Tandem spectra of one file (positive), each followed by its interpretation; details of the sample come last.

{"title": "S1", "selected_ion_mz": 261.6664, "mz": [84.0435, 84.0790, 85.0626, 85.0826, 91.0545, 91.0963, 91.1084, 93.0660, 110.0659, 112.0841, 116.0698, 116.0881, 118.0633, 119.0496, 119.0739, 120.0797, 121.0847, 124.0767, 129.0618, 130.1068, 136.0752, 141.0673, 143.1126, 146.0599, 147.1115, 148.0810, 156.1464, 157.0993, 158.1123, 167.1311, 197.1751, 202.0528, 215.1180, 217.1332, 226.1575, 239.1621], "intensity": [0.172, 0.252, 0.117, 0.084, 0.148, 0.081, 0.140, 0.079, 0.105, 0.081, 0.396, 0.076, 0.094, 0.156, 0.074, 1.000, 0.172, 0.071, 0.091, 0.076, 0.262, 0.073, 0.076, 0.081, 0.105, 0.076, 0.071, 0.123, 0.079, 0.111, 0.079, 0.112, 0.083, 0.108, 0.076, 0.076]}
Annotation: No formula scored well. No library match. RT 3.2 min.

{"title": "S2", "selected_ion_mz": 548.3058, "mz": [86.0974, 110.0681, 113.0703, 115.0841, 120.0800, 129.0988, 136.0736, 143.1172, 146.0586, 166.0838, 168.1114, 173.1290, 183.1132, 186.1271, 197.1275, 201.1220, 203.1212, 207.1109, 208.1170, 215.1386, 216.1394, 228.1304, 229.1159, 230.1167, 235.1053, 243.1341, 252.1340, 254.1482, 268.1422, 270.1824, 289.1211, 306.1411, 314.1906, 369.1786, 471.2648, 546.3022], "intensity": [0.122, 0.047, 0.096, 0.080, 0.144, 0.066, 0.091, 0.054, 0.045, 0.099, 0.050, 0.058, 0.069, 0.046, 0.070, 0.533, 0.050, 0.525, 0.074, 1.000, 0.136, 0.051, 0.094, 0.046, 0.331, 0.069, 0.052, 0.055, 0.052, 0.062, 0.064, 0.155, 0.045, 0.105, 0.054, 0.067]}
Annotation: By mass alone: 143.1172 C7H15N2O+, 120.0800 C8H10N+, 113.0703 C5H9N2O+. No formula scored well. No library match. RT 3.7 min.

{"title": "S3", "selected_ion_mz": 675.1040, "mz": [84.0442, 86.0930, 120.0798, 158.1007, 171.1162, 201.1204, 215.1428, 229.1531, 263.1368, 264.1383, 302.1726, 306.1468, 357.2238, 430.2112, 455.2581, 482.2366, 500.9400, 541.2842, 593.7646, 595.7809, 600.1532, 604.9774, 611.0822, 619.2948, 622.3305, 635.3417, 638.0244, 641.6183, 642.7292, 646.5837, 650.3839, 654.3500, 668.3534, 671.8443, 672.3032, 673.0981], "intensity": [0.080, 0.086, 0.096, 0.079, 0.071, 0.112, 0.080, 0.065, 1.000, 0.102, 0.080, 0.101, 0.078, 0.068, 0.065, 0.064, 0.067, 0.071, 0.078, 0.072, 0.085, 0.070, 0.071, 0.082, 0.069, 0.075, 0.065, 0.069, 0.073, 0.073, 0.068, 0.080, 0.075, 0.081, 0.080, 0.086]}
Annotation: By mass alone: 171.1162 C13H15+, 120.0798 C8H10N+, 84.0442 C4H6NO+. No formula scored well. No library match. RT 4.6 min.

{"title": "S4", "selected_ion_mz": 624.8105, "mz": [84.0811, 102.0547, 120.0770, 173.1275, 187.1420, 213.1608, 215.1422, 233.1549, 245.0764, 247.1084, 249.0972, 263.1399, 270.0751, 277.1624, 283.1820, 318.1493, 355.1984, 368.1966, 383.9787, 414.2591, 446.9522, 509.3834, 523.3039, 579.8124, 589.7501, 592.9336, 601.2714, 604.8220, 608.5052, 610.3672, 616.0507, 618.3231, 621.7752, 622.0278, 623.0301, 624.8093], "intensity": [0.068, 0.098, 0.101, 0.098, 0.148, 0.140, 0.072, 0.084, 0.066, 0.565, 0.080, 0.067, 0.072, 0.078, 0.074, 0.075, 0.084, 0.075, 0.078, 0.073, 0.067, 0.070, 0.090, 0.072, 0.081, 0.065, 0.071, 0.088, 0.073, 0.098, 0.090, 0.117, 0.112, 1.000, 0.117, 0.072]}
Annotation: By mass alone: 102.0547 C4H8NO2+, 84.0811 C5H10N+. No formula scored well. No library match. RT 4.7 min.

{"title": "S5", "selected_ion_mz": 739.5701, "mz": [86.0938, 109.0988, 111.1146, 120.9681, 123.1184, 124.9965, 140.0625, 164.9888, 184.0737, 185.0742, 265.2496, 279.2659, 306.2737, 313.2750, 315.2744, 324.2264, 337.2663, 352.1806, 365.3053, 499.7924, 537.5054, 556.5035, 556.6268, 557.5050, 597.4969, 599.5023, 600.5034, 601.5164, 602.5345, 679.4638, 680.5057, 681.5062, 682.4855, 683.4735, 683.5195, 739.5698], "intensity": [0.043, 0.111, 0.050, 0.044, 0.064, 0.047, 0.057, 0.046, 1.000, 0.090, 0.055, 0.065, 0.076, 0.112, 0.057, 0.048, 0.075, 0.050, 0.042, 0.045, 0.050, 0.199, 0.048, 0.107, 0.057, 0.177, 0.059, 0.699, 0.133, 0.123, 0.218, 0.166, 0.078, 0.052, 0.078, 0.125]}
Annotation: Tentative composition C40H81N2NaO6P+. RT 8.5 min.
Fragment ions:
739.5698 C40H81N2NaO6P+ (precursor)
556.5035 C35H67NNaO2+
315.2744 C19H36N2Na+
265.2496 C16H34NaO+
120.9681 C2H2O4P+

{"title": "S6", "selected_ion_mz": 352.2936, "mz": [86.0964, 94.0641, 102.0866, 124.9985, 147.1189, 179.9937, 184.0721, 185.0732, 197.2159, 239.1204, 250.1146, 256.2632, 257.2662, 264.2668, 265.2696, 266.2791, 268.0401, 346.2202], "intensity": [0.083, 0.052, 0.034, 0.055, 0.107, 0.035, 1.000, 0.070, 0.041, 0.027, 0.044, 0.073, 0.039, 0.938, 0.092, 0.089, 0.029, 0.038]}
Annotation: By mass alone: 94.0641 C6H8N+, 86.0964 C5H12N+. No formula scored well. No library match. RT 8.7 min.

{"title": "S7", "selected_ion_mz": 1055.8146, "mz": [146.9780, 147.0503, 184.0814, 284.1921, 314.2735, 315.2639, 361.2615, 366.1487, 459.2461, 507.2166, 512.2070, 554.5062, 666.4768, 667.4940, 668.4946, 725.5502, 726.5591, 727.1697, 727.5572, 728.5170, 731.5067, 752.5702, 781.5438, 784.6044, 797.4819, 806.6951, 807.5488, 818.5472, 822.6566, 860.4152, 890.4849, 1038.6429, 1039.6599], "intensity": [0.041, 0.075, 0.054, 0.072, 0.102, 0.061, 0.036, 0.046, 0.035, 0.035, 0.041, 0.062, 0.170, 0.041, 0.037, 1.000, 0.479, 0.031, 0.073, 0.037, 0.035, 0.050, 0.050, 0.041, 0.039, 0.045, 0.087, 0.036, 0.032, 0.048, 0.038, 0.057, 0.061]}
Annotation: Tentative composition C63H112N2O8P+. RT 8.7 min.
Fragment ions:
781.5438 C43H78N2O8P+
752.5702 C47H79NO4P+
725.5502 C45H76NO4P+•
667.4940 C41H68N2O3P+
366.1487 C25H20NO2+
315.2639 C17H35N2O3+

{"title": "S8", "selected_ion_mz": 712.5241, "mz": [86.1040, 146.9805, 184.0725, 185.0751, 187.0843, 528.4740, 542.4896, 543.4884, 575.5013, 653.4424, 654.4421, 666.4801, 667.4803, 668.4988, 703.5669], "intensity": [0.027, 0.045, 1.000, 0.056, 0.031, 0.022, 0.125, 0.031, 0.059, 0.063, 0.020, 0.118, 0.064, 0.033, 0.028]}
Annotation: Tentative composition C38H76NNaO7P+. Another ion of the same compound would help confirm this. RT 8.8 min.
Fragment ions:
666.4801 C36H70NNaO6P+ (loss of C2H6O)
146.9805 C2H5NaO4P+

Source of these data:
Organism or sample type: Homo sapiens
Acquired on: maXis
Preparation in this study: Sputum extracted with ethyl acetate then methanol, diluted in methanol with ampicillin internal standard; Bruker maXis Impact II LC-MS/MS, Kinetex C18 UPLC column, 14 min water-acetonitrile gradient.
Extract: ethyl acetate and methanol
Material: sputum
Method: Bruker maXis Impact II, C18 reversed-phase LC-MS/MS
Clinical group: cystic fibrosis
Data set: Longitudinal CF Sputum Samples
Accession: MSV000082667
